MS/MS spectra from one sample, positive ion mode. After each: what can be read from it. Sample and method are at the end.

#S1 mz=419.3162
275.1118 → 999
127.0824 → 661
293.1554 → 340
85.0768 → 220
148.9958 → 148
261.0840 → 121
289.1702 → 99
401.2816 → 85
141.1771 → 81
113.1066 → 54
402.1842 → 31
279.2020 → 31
Best ion formula, uncertain: C26H43O4+. This scan alone may not settle the call. Some main peaks are unassigned, so the spectrum may be mixed. tR 815 s.

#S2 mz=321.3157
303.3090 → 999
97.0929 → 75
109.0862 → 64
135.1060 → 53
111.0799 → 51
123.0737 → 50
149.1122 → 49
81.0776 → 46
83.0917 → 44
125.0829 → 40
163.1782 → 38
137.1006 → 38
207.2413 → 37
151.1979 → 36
Ion formula C22H41O+; adduct and structure open. This scan alone may not settle the call. tR 831 s.

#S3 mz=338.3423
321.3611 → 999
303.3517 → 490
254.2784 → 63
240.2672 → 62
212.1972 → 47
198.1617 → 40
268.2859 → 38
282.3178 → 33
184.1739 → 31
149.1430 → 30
Best ion formula, uncertain: C22H44NO+. This scan alone may not settle the call. tR 856 s.

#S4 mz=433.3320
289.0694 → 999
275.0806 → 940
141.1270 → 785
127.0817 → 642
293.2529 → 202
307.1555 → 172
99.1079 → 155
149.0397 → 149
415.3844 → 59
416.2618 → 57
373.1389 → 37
Best ion formula, uncertain: C27H45O4+. Some main peaks are unassigned, so the spectrum may be mixed. tR 872 s.

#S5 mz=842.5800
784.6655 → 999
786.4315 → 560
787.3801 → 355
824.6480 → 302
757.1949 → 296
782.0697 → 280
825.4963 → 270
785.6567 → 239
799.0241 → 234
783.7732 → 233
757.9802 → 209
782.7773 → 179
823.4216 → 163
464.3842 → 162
Best ion formula, uncertain: C50H76N5O6+. This ion alone may not settle the call. tR 847 s.

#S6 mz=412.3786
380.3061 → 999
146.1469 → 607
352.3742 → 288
Best ion formula, uncertain: C25H50NO3+. This scan alone may not settle the call. Some main peaks are unassigned, so the spectrum may be mixed. tR 829 s.

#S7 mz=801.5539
219.1374 → 999 C12H17N3O+•
784.4628 → 407
783.6536 → 128
728.3567 → 103
203.0832 → 51
560.0344 → 41
[M+NH4]+ of C48H69N3O6; best candidate, uncertain: Irganox 3114, CC(C)(C)c1cc(Cn2c(=O)n(Cc3cc(C(C)(C)C)c(O)c(C(C)(C)C)c3)c(=O)n(Cc3cc(C(C)(C)C)c(O)c(C(C)(C)C)c3)c2=O)cc(C(C)(C)C)c1O. This scan alone may not settle the call. Estimated probability 0.62. tR 849 s.
Ranked candidates for C48H69N3O6 [M+NH4]+: 62% Irganox 3114, CC(C)(C)c1cc(Cn2c(=O)n(Cc3cc(C(C)(C)C)c(O)c(C(C)(C)C)c3)c(=O)n(Cc3cc(C(C)(C)C)c(O)c(C(C)(C)C)c3)c2=O)cc(C(C)(C)C)c1O | 38% other

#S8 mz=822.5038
586.3293 → 999
604.3207 → 490
766.4753 → 356
368.1328 → 214 C27H16N2+•
386.1248 → 154 C20H20NO7+
382.1069 → 92 C22H17NNaO4+
325.1380 → 55 C13H22N2NaO6+
765.4711 → 44
588.4459 → 35
270.1574 → 30
C48H69N3NaO7+; most likely C48H69N3O7 as [M+Na]+. No structure assigned. This scan alone may not settle the call. Estimated probability 0.83. tR 811 s.
Ranked candidates for C48H69N3O7 [M+Na]+: 5% CC(C)(C)c1cc(Cn2c(=O)n(Cc3cc(C(C)(C)C)c(O)c(C(C)(C)C)c3)c(=O)n(Cc3cc(C(C)(C)C)c(O)c(C(C)(C)CO)c3)c2=O)cc(C(C)(C)C)c1O (in silico) | 3% CC(C)(C)c1cc(Cn2c(=O)n(Cc3cc(C(C)(C)C)c(O)c(C(C)(C)C)c3)c(=O)n(C(O)c3cc(C(C)(C)C)c(O)c(C(C)(C)C)c3)c2=O)cc(C(C)(C)C)c1O (in silico) | 3% CC(C)(C)c1cc(Cn2c(=O)n(Cc3cc(C(C)(C)C)c(O)c(C(C)(C)C)c3)c(=O)n(Cc3cc(C(C)(C)C)c(O)c(C(C)(C)C)c3O)c2=O)cc(C(C)(C)C)c1O (in silico) | 89% other

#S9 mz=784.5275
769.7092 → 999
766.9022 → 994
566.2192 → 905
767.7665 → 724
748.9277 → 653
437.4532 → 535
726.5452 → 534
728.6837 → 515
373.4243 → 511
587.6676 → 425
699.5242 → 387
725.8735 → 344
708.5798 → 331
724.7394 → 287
Best ion formula, uncertain: C48H70N3O6+. This ion alone may not settle the call. Some main peaks are unassigned, so the spectrum may be mixed. tR 853 s.

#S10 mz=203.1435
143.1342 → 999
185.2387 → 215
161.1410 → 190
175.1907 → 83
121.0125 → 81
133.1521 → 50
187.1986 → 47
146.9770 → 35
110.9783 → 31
Best ion formula, uncertain: C14H19O+. This scan alone may not settle the call. tR 863 s.

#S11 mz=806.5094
806.5102 → 999 C48H69N3NaO6+ precursor
370.1751 → 225 C18H25N3NaO4+
588.3433 → 162
152.0073 → 55 C3H3N3NaO3+
219.1751 → 43 C15H23O+
241.1572 → 42 C15H22NaO+
[M+Na]+ of C48H69N3O6; a weak lead is CC(C)Cc1cc(Cn2c(=O)n(Cc3cc(CC(C)C)c(O)c(C(C)(C)C)c3)c(=O)n(Cc3cc(CC(C)C)c(O)c(C(C)(C)C)c3)c2=O)cc(C(C)(C)C)c1O or something close to it. Likely class: Benzene and substituted derivatives. Estimated probability 0.51. tR 851 s.
Ranked candidates for C48H69N3O6 [M+Na]+: 30% Irganox 3114, CC(C)(C)c1cc(Cn2c(=O)n(Cc3cc(C(C)(C)C)c(O)c(C(C)(C)C)c3)c(=O)n(Cc3cc(C(C)(C)C)c(O)c(C(C)(C)C)c3)c2=O)cc(C(C)(C)C)c1O | 3% CC(C)Cc1cc(Cn2c(=O)n(Cc3cc(CC(C)C)c(O)c(C(C)(C)C)c3)c(=O)n(Cc3cc(CC(C)C)c(O)c(C(C)(C)C)c3)c2=O)cc(C(C)(C)C)c1O | 67% other

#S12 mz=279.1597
149.0239 → 999 C8H5O3+
279.1573 → 82 C16H23O4+ precursor
C16H23O4+; most likely C16H22O4 as [M+H]+. No structure assigned. This scan alone may not settle the call. Estimated probability 0.91. tR 869 s.
Ranked candidates for C16H22O4 [M+H]+: 30% Dibutyl phthalate, CCCCOC(=O)c1ccccc1C(=O)OCCCC | 5% Diisobutyl phthalate, CC(C)COC(=O)c1ccccc1C(=O)OCC(C)C | 4% Octyl hydrogen phthalate, CCCCCCCCOC(=O)c1ccccc1C(=O)O | 61% other

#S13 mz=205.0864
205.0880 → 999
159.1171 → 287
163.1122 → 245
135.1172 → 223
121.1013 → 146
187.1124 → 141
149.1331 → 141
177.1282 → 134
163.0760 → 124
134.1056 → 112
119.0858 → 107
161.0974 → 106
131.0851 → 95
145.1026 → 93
Best ion formula, uncertain: C12H13O3+. This scan alone may not settle the call. tR 847 s.

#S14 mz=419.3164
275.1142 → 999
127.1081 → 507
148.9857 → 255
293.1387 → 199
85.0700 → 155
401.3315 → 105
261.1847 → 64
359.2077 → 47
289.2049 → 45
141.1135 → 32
Best ion formula, uncertain: C26H43O4+. This scan alone may not settle the call. Some main peaks are unassigned, so the spectrum may be mixed. tR 840 s.

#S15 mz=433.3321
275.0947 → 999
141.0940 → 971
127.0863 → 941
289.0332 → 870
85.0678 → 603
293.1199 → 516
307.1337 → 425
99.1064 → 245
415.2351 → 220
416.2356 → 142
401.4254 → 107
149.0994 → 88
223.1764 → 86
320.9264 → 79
Best ion formula, uncertain: C27H45O4+. This scan alone may not settle the call. Some main peaks are unassigned, so the spectrum may be mixed. tR 837 s.

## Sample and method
Source: Homo sapiens
Mass spectrometer: LTQ Velos ETD
Run details: clinical group: reference population, no known metabolic disease; material: cerebrospinal fluid; method: LC-MS/MS lipidomics, positive mode
Project: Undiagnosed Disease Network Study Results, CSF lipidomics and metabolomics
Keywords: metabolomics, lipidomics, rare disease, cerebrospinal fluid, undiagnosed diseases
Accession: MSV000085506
